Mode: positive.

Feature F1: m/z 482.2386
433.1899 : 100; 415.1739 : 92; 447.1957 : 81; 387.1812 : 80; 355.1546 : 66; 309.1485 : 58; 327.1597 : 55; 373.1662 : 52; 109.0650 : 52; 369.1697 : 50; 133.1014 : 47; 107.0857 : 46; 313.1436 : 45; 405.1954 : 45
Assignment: Ion C24H36NO9+, likely [M+NH4]+ of C24H32O9; structure open. This scan alone may not settle the call. (p = 0.93). Elutes at 8.3 min.
Assigned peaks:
- 387.1812 C22H27O6+ (C2H9NO3 lost)
- 369.1697 C22H25O5+
- 355.1546 C21H23O5+
- 133.1014 C10H13+
- 109.0650 C7H9O+
- 107.0857 C8H11+

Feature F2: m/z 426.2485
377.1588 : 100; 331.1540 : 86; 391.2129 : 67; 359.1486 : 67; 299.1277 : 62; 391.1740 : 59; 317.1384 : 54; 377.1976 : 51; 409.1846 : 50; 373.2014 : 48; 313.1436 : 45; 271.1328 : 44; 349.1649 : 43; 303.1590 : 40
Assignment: Ion C22H36NO7+, likely [M+NH4]+ of C22H32O7; structure open. (p = 0.92). Elutes at 8.3 min.
Assigned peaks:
- 391.2129 C22H31O6+ (H2O + NH3 lost)
- 373.2014 C22H29O5+ (2 H2O + NH3 lost)
- 349.1649 C19H25O6+ (C3H11NO lost)
- 331.1540 C19H23O5+ (C3H13NO2 lost)
- 313.1436 C19H21O4+

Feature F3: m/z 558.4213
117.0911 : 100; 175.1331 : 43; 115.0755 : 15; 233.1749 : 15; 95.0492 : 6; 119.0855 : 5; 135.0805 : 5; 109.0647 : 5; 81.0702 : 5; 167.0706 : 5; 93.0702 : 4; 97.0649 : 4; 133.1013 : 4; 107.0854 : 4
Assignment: Tentatively PPG (9), CC(O)COC(C)COC(C)COC(C)COC(C)COC(C)COC(C)COC(C)COC(C)CO (C27H56O10, [M+NH4]+). (p = 0.61). Elutes at 8.3 min.
Ranked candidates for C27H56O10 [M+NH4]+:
- PPG (9), CC(O)COC(C)COC(C)COC(C)COC(C)COC(C)COC(C)COC(C)COC(C)CO 61%
- none of these 39%
Assigned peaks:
- 233.1749 C12H25O4+
- 175.1331 C9H19O3+
- 167.0706 C9H11O3+
- 135.0805 C9H11O+
- 133.1013 C10H13+
- 119.0855 C9H11+
- 117.0911 C6H13O2+
- 115.0755 C6H11O2+
- 109.0647 C7H9O+
- 107.0854 C8H11+
- 97.0649 C6H9O+
- 95.0492 C6H7O+
- 93.0702 C7H9+
- 81.0702 C6H9+

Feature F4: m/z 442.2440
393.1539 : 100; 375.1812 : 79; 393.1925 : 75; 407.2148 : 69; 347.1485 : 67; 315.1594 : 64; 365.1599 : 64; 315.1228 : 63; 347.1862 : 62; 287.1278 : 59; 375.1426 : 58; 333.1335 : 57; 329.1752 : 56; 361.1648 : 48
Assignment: Ion C22H36NO8+, likely [M+NH4]+ of C22H32O8; structure open. Much of the strong signal is not assigned to this ion. Elutes at 8.3 min.

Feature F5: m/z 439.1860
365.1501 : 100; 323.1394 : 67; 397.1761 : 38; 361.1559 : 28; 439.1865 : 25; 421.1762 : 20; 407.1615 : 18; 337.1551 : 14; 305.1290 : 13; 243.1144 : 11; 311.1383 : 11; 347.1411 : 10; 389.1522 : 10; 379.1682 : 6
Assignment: Ion C24H27N2O6+, likely [M+H]+ of C24H26N2O6; structure open. (p = 0.86). Elutes at 8.3 min.
Assigned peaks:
- 439.1865 C24H27N2O6+ (precursor)
- 421.1762 C24H25N2O5+ (H2O lost)
- 407.1615 C23H23N2O5+ (CH4O lost)
- 397.1761 C22H25N2O5+ (C2H2O lost)
- 365.1501 C21H21N2O4+ (C3H6O2 lost)
- 361.1559 C22H21N2O3+ (C2H6O3 lost)
- 337.1551 C20H21N2O3+
- 323.1394 C19H19N2O3+
- 305.1290 C19H17N2O2+

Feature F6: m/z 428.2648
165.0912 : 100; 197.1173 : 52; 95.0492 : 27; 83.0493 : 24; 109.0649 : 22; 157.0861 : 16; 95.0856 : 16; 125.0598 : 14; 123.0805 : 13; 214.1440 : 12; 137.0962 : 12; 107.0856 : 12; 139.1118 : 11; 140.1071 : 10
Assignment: Ion C22H38NO7+, likely [M+H]+ of C22H37NO7; structure open. (p = 0.89). Elutes at 8.3 min.
Assigned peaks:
- 214.1440 C11H20NO3+
- 197.1173 C11H17O3+
- 165.0912 C10H13O2+
- 157.0861 C8H13O3+
- 140.1071 C8H14NO+
- 139.1118 C9H15O+
- 137.0962 C9H13O+
- 125.0598 C7H9O2+
- 123.0805 C8H11O+
- 109.0649 C7H9O+
- 107.0856 C8H11+
- 95.0856 C7H11+
- 95.0492 C6H7O+
- 83.0493 C5H7O+

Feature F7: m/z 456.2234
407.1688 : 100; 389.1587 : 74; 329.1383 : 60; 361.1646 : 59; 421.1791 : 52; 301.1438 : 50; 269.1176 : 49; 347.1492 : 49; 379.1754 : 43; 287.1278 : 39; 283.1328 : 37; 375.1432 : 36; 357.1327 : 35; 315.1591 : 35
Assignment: Ion C22H34NO9+, likely [M+NH4]+ of C22H30O9; structure open. (p = 0.93). Elutes at 8.3 min.
Assigned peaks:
- 389.1587 C21H25O7+ (CH9NO2 lost)
- 379.1754 C20H27O7+ (C2H7NO2 lost)
- 375.1432 C20H23O7+ (C2H11NO2 lost)
- 361.1646 C20H25O6+ (C2H9NO3 lost)
- 357.1327 C20H21O6+ (C2H13NO3 lost)
- 347.1492 C19H23O6+
- 329.1383 C19H21O5+
- 315.1591 C19H23O4+

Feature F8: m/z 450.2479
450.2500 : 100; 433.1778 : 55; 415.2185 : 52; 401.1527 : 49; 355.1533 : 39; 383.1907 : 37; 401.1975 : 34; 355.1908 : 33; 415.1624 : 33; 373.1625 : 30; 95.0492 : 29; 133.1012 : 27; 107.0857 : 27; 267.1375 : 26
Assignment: The ion is C24H36NO7+. This scan alone may not settle the call. Elutes at 8.4 min.

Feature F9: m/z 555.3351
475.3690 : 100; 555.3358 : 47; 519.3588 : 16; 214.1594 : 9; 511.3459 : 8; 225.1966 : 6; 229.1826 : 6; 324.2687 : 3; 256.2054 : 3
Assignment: Mass differences fit HCl to 519.3588, HPO3 to 475.3690. Elutes at 8.4 min.

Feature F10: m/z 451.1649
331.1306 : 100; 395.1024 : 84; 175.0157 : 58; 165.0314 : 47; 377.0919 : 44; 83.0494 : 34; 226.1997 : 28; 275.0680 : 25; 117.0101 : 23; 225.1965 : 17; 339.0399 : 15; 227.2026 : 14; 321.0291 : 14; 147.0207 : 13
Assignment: Ion formula probably C19H33O8P2+. (p = 0.61). Elutes at 8.4 min.
Assigned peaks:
- 395.1024 C15H25O8P2+ (C4H8 lost)
- 377.0919 C15H23O7P2+ (C4H10O lost)
- 339.0399 C11H17O8P2+
- 321.0291 C11H15O7P2+
- 175.0157 C6H8O4P+
- 165.0314 C5H10O4P+
- 147.0207 C5H8O3P+
- 83.0494 C5H7O+

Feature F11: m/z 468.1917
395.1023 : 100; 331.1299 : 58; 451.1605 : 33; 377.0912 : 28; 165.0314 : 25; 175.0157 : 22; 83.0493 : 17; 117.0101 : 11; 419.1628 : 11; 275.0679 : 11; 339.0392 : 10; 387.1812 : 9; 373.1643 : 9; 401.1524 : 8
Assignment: Reads as calcium adduct ion (CaC18H37N2O7Cl+). (p = 0.51). Elutes at 8.4 min.

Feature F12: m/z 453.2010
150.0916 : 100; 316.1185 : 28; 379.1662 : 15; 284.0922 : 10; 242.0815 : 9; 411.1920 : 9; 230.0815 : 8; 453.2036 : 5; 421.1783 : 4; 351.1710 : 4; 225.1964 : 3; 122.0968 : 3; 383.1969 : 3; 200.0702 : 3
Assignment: Ion C25H29N2O6+, likely [M+H]+ of C25H28N2O6; structure open. (p = 0.70). Elutes at 8.4 min.
Assigned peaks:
- 453.2036 C25H29N2O6+ (precursor)
- 411.1920 C23H27N2O5+ (C2H2O lost)
- 379.1662 C22H23N2O4+ (C3H6O2 lost)
- 351.1710 C21H23N2O3+
- 316.1185 C17H18NO5+
- 284.0922 C16H14NO4+
- 242.0815 C14H12NO3+
- 230.0815 C13H12NO3+
- 150.0916 C9H12NO+

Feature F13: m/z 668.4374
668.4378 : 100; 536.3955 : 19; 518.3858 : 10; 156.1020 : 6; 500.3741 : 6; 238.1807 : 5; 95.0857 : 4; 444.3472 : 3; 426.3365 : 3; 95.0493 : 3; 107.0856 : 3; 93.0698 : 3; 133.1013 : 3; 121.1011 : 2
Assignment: Ion formula probably C36H62NO10+. (p = 0.75). Elutes at 8.5 min.
Assigned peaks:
- 668.4378 C36H62NO10+ (precursor)
- 536.3955 C31H54NO6+
- 518.3858 C31H52NO5+
- 500.3741 C31H50NO4+
- 444.3472 C28H46NO3+
- 426.3365 C28H44NO2+
- 238.1807 C14H24NO2+
- 156.1020 C8H14NO2+
- 133.1013 C10H13+
- 121.1011 C9H13+
- 107.0856 C8H11+
- 95.0857 C7H11+
- 95.0493 C6H7O+
- 93.0698 C7H9+

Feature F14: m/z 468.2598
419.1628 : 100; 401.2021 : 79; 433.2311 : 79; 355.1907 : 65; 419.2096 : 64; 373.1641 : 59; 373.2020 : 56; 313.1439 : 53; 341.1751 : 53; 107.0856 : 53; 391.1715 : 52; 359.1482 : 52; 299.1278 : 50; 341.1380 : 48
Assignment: Ion C24H38NO8+, likely [M+NH4]+ of C24H34O8; structure open. Elutes at 8.5 min.

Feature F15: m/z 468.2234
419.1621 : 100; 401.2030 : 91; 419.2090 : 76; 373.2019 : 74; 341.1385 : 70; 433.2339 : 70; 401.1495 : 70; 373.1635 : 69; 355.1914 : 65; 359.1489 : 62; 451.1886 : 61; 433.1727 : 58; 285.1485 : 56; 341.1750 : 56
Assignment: Ion C23H34NO9+, likely [M+NH4]+ of C23H30O9; structure open. (p = 0.97). Elutes at 8.5 min.
Assigned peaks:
- 373.2019 C22H29O5+ (CH5NO4 lost)
- 359.1489 C20H23O6+
- 355.1914 C22H27O4+
- 341.1750 C21H25O4+
- 341.1385 C20H21O5+
- 285.1485 C18H21O3+

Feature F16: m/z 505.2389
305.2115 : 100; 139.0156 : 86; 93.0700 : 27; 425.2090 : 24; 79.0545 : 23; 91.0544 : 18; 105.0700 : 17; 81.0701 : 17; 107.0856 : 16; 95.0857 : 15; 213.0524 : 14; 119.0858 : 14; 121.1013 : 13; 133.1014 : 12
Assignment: Small ions: 133.1014 C10H13+, 121.1013 C9H13+, 119.0858 C9H11+, 107.0856 C8H11+, 105.0700 C8H9+, 95.0857 C7H11+, 93.0700 C7H9+, 91.0544 C7H7+, 81.0701 C6H9+, 79.0545 C6H7+. Possible markers: 91.0544 (benzyl or tropylium). Elutes at 8.6 min.

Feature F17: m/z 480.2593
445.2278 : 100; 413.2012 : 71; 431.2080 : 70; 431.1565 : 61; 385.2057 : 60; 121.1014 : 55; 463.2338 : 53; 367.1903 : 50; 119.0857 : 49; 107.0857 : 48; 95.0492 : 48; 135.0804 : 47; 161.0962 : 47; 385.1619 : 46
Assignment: Ion C25H38NO8+, likely [M+NH4]+ of C25H34O8; structure open. (p = 0.97). Elutes at 8.6 min.
Assigned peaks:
- 463.2338 C25H35O8+ (NH3 lost)
- 431.2080 C24H31O7+ (CH7NO lost)
- 367.1903 C23H27O4+
- 161.0962 C11H13O+
- 135.0804 C9H11O+
- 121.1014 C9H13+
- 119.0857 C9H11+
- 107.0857 C8H11+
- 95.0492 C6H7O+

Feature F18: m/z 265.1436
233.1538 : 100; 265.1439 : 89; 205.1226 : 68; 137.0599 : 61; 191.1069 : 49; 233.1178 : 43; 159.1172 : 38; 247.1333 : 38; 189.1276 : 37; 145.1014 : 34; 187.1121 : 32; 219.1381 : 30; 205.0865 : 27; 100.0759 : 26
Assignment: The ion is C15H21O4+. (p = 1.00). Elutes at 8.6 min.
Assigned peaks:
- 265.1439 C15H21O4+ (precursor)
- 247.1333 C15H19O3+ (H2O lost)
- 233.1178 C14H17O3+ (CH4O lost)
- 219.1381 C14H19O2+ (CH2O2 lost)
- 205.1226 C13H17O2+ (C2H4O2 lost)
- 205.0865 C12H13O3+ (C3H8O lost)
- 191.1069 C12H15O2+ (C3H6O2 lost)
- 189.1276 C13H17O+ (C2H4O3 lost)
- 187.1121 C13H15O+ (C2H6O3 lost)
- 159.1172 C12H15+
- 145.1014 C11H13+
- 137.0599 C8H9O2+

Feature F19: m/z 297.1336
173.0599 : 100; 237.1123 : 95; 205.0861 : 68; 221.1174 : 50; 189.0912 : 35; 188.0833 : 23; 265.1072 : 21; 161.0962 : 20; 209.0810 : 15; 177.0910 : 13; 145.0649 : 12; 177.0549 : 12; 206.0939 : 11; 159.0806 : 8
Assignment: Ion C15H21O6+, likely [M+H]+ of C15H20O6; structure open. (p = 0.90). Elutes at 8.6 min.
Assigned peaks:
- 265.1072 C14H17O5+ (CH4O lost)
- 237.1123 C13H17O4+ (C2H4O2 lost)
- 221.1174 C13H17O3+ (C2H4O3 lost)
- 209.0810 C11H13O4+ (C4H8O2 lost)
- 206.0939 C12H14O3+•
- 205.0861 C12H13O3+ (C3H8O3 lost)
- 189.0912 C12H13O2+
- 188.0833 C12H12O2+•
- 177.0910 C11H13O2+
- 177.0549 C10H9O3+
- 161.0962 C11H13O+
- 159.0806 C11H11O+
- 145.0649 C10H9O+

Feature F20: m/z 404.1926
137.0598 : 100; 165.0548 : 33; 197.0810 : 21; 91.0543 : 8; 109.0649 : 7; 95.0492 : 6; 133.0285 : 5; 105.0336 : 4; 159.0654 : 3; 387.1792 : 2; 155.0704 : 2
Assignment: Ion formula probably C18H30NO9+. (p = 0.56). Elutes at 8.7 min.
Assigned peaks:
- 197.0810 C10H13O4+
- 165.0548 C9H9O3+
- 137.0598 C8H9O2+
- 133.0285 C8H5O2+
- 109.0649 C7H9O+
- 95.0492 C6H7O+
- 91.0543 C7H7+

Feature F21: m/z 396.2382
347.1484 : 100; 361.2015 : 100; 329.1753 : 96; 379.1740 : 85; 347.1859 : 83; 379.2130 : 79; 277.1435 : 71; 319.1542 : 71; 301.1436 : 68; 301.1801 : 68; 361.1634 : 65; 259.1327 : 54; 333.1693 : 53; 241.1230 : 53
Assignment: Ion C21H34NO6+, likely [M+NH4]+ of C21H30O6; structure open. (p = 0.96). Elutes at 8.7 min.
Assigned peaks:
- 379.2130 C21H31O6+ (NH3 lost)
- 361.2015 C21H29O5+ (H2O + NH3 lost)
- 347.1859 C20H27O5+ (CH7NO lost)
- 333.1693 C19H25O5+ (C2H9NO lost)
- 329.1753 C20H25O4+ (CH9NO2 lost)
- 319.1542 C18H23O5+ (C3H11NO lost)
- 301.1801 C19H25O3+ (C2H9NO3 lost)
- 301.1436 C18H21O4+ (C3H13NO2 lost)
- 277.1435 C16H21O4+

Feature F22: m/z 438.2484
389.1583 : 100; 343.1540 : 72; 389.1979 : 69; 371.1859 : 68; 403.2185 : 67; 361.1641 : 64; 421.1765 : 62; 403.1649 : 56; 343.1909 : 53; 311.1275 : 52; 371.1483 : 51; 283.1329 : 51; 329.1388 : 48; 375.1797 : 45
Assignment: Ion C23H36NO7+, likely [M+NH4]+ of C23H32O7; structure open. (p = 0.97). Elutes at 8.7 min.
Assigned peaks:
- 375.1797 C21H27O6+ (C2H9NO lost)
- 371.1859 C22H27O5+ (CH9NO2 lost)
- 361.1641 C20H25O6+ (C3H11NO lost)
- 343.1909 C21H27O4+ (C2H9NO3 lost)
- 343.1540 C20H23O5+ (C3H13NO2 lost)

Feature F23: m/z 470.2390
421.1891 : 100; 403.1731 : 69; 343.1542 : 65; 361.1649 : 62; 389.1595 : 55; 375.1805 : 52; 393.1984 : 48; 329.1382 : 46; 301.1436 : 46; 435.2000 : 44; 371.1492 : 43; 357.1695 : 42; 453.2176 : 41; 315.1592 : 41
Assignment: Ion C23H36NO9+, likely [M+NH4]+ of C23H32O9; structure open. (p = 0.96). Elutes at 8.8 min.
Assigned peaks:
- 389.1595 C21H25O7+ (C2H11NO2 lost)
- 375.1805 C21H27O6+ (C2H9NO3 lost)
- 371.1492 C21H23O6+ (C2H13NO3 lost)
- 361.1649 C20H25O6+
- 357.1695 C21H25O5+
- 343.1542 C20H23O5+

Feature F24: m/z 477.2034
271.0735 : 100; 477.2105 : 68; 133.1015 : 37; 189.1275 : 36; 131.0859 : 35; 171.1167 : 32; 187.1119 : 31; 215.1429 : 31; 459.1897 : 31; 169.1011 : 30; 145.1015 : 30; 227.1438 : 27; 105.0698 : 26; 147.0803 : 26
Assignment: Tentative formulas, best first: C25H34O7P+ (score 0.72, explains 95%). Top candidate: [M+H]+ of C25H33O7P. Assuming C25H34O7P+: peaks explained: 271.0735 C12H16O5P+, 227.1438 C16H19O+, 215.1429 C15H19O+, 189.1275 C13H17O+, 187.1119 C13H15O+, 171.1167 C13H15+, 169.1011 C13H13+, 147.0803 C10H11O+, 145.1015 C11H13+, 133.1015 C10H13+, 131.0859 C10H11+, 105.0698 C8H9+. Elutes at 8.8 min.

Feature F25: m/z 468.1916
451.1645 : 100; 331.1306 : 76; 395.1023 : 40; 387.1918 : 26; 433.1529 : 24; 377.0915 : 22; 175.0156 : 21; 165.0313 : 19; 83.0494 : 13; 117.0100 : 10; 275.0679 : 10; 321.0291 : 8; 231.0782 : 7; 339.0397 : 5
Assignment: Mass differences fit NH3 to 451.1645. Small ions: 83.0494 C5H7O+. Elutes at 8.8 min.

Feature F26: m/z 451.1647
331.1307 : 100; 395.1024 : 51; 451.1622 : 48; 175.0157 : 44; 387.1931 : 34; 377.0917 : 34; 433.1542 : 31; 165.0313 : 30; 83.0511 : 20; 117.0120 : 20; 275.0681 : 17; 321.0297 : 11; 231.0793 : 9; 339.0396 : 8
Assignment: Ion formula probably C19H33O8P2+. (p = 0.61). Elutes at 8.8 min.
Assigned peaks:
- 451.1622 C19H33O8P2+ (precursor)
- 433.1542 C19H31O7P2+ (H2O lost)
- 395.1024 C15H25O8P2+ (C4H8 lost)
- 377.0917 C15H23O7P2+ (C4H10O lost)
- 339.0396 C11H17O8P2+
- 321.0297 C11H15O7P2+
- 231.0793 C10H16O4P+
- 175.0157 C6H8O4P+
- 165.0313 C5H10O4P+

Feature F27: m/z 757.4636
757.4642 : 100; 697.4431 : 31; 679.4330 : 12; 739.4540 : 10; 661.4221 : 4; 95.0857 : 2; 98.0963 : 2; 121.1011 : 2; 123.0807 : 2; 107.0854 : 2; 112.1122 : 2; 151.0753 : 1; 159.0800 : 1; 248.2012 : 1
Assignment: Ion C42H65N2O10+, likely [M+H]+ of C42H64N2O10; structure open. (p = 0.71). Elutes at 8.9 min.
Ranked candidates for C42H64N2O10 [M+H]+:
- CNCCNCC1(O)C2OC(=O)C=C2C2C(CC3(O)C2(C)CCC2C3(O)CC3CC(C(C)C4CCCC4)CCC4C(O)CCC2(C=O)C34OC(C)=O)C1O (in silico) 5%
- CNCCNCC1(O)C2OC(=O)C=C2C2C(CC3(OC(C)=O)C2(C)CCC2C3(O)CC3CC(C(C)C4CCCC4)CCC4C(O)CCC2(C=O)C34O)C1O (in silico) 3%
- CNCCNCC1(O)C2OC(=O)C=C2C2C(CC3(O)C2(C)CCC2C3(O)CC3CC(C(C)C4CCCC4)CCC4C(OC(C)=O)CCC2(C=O)C34O)C1O (in silico) 3%
- none of these 89%
Assigned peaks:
- 757.4642 C42H65N2O10+ (precursor)
- 739.4540 C42H63N2O9+ (H2O lost)
- 697.4431 C40H61N2O8+ (C2H4O2 lost)
- 679.4330 C40H59N2O7+ (C2H6O3 lost)
- 661.4221 C40H57N2O6+ (C2H8O4 lost)
- 248.2012 C16H26NO+
- 159.0800 C11H11O+
- 151.0753 C9H11O2+
- 123.0807 C8H11O+
- 121.1011 C9H13+
- 112.1122 C7H14N+
- 107.0854 C8H11+
- 98.0963 C6H12N+
- 95.0857 C7H11+

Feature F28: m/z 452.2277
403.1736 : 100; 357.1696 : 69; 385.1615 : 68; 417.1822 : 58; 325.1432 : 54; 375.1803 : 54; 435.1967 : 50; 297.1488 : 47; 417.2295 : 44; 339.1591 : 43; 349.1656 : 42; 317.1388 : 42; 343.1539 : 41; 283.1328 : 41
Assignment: The ion is C23H34NO8+. Likely class: Prenol lipids. (p = 1.00). Elutes at 8.9 min.
Assigned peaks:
- 375.1803 C21H27O6+ (C2H7NO2 lost)
- 357.1696 C21H25O5+ (C2H9NO3 lost)
- 349.1656 C19H25O6+
- 343.1539 C20H23O5+
- 339.1591 C21H23O4+
- 325.1432 C20H21O4+
- 317.1388 C18H21O5+

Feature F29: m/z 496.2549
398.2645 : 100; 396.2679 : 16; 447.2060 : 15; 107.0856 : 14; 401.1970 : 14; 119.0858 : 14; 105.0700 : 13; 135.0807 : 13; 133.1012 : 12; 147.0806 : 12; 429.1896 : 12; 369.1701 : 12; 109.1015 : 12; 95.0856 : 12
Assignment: Ion C25H38NO9+, likely [M+NH4]+ of C25H34O9; structure open. This scan alone may not settle the call. (p = 0.92). Elutes at 8.9 min.
Assigned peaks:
- 401.1970 C23H29O6+ (C2H9NO3 lost)
- 369.1701 C22H25O5+
- 147.0806 C10H11O+
- 135.0807 C9H11O+
- 133.1012 C10H13+
- 119.0858 C9H11+
- 109.1015 C8H13+
- 107.0856 C8H11+
- 105.0700 C8H9+
- 95.0856 C7H11+

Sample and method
Source given for the study: Ocean Environmental Samples
Instrument: Q Exactive
Run details: method: Q Exactive
Study: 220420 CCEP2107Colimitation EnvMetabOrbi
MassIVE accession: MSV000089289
